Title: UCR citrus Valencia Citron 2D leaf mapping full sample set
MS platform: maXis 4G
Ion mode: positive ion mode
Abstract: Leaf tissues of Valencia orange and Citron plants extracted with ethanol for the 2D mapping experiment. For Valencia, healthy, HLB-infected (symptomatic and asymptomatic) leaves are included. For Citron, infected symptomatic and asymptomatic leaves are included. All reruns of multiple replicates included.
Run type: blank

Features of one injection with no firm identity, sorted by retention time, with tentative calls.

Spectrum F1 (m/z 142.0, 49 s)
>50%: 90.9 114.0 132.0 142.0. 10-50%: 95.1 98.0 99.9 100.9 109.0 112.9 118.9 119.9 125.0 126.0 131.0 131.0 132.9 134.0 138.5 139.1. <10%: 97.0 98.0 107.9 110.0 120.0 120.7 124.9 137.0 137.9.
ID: Likely inorganic or metal-containing ion. This scan alone may not settle the call. Confidence 0.78.

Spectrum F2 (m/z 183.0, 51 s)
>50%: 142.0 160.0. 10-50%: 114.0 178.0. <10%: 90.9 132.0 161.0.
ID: Likely inorganic or metal-containing ion. This scan alone may not settle the call. Confidence 0.74.

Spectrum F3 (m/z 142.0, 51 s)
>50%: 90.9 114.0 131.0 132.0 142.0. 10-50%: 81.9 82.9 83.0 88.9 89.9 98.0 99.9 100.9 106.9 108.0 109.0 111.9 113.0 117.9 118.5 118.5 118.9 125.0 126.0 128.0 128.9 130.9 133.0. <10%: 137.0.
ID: Likely inorganic or metal-containing ion. This scan alone may not settle the call. Confidence 0.69.

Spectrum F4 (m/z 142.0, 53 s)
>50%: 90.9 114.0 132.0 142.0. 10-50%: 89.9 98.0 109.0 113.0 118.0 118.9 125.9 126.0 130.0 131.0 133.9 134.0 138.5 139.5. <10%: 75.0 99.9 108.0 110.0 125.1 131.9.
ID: Likely inorganic or metal-containing ion. This scan alone may not settle the call. Confidence 0.78.

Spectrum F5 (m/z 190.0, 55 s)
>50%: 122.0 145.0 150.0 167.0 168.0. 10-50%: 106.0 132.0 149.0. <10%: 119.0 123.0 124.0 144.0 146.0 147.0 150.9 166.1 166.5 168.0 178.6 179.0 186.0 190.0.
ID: Likely inorganic or metal-containing ion. This scan alone may not settle the call. Confidence 0.51.

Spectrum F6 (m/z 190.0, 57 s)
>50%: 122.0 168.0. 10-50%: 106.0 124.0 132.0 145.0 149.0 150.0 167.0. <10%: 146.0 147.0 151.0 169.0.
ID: Likely inorganic or metal-containing ion. This scan alone may not settle the call. Confidence 0.73.

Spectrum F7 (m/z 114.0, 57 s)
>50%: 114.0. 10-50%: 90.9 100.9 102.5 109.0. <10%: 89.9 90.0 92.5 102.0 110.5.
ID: Likely inorganic or metal-containing ion. This scan alone may not settle the call. Confidence 0.60.

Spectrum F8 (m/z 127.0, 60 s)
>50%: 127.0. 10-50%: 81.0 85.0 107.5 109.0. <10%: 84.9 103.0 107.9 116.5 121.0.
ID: Ion formula probably C6H7O3+. This scan alone may not settle the call.

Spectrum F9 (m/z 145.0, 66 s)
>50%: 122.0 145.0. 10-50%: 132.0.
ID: Ion formula probably C5H2N2NaS+. This scan alone may not settle the call.

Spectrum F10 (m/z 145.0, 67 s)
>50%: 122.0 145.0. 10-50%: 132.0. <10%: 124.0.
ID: Ion formula probably C5H2N2NaS+. This scan alone may not settle the call.

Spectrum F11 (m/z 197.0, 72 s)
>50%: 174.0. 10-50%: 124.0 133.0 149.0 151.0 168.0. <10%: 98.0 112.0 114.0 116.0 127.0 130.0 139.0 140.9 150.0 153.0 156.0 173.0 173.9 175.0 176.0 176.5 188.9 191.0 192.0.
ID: Likely inorganic or metal-containing ion. This scan alone may not settle the call. Confidence 0.64.

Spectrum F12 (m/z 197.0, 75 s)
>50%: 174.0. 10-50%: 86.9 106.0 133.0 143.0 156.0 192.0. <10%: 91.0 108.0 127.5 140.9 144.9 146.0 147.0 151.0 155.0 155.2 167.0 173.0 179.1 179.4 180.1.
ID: Likely inorganic or metal-containing ion. This scan alone may not settle the call. Confidence 0.73.

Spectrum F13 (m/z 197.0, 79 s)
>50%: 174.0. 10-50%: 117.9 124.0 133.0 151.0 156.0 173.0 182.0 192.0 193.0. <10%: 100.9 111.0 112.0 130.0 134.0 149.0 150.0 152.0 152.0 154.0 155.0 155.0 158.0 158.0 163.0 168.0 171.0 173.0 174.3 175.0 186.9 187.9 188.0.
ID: Likely inorganic or metal-containing ion. This scan alone may not settle the call. Confidence 0.69.

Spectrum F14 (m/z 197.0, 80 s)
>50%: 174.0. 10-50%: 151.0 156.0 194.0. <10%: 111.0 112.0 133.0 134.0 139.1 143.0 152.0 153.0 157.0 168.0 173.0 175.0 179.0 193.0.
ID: Likely inorganic or metal-containing ion. This scan alone may not settle the call. Confidence 0.77.

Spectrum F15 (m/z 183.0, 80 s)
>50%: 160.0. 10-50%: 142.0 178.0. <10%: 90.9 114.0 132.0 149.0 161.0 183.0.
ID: Likely inorganic or metal-containing ion. This scan alone may not settle the call. Confidence 0.78.
